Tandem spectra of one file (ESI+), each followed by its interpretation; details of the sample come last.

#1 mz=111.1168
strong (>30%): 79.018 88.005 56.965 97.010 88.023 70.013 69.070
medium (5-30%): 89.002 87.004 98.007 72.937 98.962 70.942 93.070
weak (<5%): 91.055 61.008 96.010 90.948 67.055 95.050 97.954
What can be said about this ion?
The ion is C8H15+. A better scan would help confirm this. Much of the strong signal is not assigned to this ion. RT 875 s.

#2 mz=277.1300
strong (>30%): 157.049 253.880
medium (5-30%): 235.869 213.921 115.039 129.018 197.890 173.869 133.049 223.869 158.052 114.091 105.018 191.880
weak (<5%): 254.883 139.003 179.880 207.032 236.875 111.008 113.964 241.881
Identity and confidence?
Fragments with one fitting formula: 115.039 C5H7O3+, 105.018 C3H5O4+. RT 875 s.

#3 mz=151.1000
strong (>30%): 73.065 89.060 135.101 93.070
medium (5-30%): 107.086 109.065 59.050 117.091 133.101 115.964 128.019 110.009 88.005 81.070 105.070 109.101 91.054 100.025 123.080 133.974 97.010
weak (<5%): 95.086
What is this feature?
Fragments with one fitting formula: 109.101 C8H13+, 107.086 C8H11+, 105.070 C8H9+, 93.070 C7H9+, 91.054 C7H7+, 81.070 C6H9+. RT 873 s.

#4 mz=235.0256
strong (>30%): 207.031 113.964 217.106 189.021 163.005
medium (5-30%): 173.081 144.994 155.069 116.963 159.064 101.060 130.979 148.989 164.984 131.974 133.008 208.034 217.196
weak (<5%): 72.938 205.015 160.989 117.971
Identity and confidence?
Reads as iron adduct ion (FeC7H15O5+). Confidence 0.90. RT 871 s.

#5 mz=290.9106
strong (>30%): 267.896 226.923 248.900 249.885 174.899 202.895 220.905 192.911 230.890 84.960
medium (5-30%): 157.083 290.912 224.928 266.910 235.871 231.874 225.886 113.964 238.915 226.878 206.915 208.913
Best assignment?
Likely inorganic or metal-containing ion. Confidence 0.80. RT 872 s.

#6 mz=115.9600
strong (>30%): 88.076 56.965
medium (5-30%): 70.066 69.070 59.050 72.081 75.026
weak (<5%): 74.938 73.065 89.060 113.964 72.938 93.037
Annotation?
No annotation. RT 875 s.

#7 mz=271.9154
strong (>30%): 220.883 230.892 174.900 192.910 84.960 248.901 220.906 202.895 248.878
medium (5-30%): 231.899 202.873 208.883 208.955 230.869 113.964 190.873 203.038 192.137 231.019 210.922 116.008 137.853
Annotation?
Likely inorganic or metal-containing ion. Confidence 0.80. RT 871 s.

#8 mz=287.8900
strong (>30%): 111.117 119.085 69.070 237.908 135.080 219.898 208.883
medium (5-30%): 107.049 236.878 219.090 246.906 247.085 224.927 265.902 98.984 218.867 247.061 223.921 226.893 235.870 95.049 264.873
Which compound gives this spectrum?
Fragments with one fitting formula: 69.070 C5H9+. RT 872 s.

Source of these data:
Organisms in the study include: Bacteria, Fungi
Instrument: Q Exactive Plus
Preparation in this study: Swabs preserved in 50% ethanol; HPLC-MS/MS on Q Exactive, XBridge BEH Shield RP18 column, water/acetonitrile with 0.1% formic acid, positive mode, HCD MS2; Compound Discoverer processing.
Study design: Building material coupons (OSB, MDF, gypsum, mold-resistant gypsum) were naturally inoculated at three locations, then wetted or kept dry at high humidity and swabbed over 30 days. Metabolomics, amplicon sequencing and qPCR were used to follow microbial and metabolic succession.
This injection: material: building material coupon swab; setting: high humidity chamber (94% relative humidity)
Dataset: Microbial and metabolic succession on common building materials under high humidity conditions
